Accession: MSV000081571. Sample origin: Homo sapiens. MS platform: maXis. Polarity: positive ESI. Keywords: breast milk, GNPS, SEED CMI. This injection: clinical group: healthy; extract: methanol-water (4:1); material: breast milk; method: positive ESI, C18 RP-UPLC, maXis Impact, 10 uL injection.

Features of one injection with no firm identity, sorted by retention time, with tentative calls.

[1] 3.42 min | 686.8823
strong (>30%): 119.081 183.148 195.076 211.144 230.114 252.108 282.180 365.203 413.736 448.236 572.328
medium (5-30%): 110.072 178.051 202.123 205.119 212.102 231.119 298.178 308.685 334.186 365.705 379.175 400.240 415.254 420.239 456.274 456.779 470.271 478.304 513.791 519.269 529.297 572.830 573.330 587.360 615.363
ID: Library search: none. Formula: undetermined. Fragments with one fitting formula: 119.081 C4H11N2O2+.

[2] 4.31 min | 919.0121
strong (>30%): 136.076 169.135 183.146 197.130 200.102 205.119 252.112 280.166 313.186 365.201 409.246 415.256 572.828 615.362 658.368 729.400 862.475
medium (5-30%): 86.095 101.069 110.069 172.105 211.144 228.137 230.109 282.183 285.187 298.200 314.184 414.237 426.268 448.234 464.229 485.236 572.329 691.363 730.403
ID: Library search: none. Formula: undetermined. Fragments with one fitting formula: 136.076 C8H10NO+.

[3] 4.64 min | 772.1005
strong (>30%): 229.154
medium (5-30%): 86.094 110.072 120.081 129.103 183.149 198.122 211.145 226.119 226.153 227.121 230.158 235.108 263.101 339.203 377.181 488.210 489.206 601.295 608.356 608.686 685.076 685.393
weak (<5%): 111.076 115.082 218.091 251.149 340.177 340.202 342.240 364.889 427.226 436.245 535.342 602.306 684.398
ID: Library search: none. Formula: undetermined. Fragments with one fitting formula: 129.103 C6H13N2O+, 120.081 C8H10N+.

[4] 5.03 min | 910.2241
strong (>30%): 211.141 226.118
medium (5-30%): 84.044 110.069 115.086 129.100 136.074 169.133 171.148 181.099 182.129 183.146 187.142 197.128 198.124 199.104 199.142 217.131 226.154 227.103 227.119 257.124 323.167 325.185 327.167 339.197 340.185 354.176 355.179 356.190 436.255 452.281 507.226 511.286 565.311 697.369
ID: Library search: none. Formula: undetermined. Fragments with one fitting formula: 115.086 C5H11N2O+, 84.044 C4H6NO+.

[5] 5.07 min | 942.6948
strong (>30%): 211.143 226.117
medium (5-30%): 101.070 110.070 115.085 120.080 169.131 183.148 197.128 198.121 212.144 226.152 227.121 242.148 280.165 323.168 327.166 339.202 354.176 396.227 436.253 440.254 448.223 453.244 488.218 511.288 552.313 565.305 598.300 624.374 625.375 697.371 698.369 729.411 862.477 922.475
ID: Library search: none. Formula: undetermined. Fragments with one fitting formula: 120.080 C8H10N+, 101.070 C4H9N2O+.

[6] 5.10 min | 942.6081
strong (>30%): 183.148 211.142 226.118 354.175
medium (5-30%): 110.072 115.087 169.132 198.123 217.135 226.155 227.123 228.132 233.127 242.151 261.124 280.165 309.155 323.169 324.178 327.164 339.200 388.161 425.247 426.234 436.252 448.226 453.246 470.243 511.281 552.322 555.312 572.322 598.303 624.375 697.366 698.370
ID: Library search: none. Formula: undetermined. Fragments with one fitting formula: 115.087 C5H11N2O+.

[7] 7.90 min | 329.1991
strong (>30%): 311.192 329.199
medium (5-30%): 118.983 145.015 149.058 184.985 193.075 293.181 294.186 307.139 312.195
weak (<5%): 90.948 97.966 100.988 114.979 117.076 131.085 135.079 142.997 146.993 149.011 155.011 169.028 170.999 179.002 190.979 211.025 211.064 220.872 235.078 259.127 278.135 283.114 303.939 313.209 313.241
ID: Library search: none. Formula: undetermined. Fragments with one fitting formula: 131.085 C10H11+.
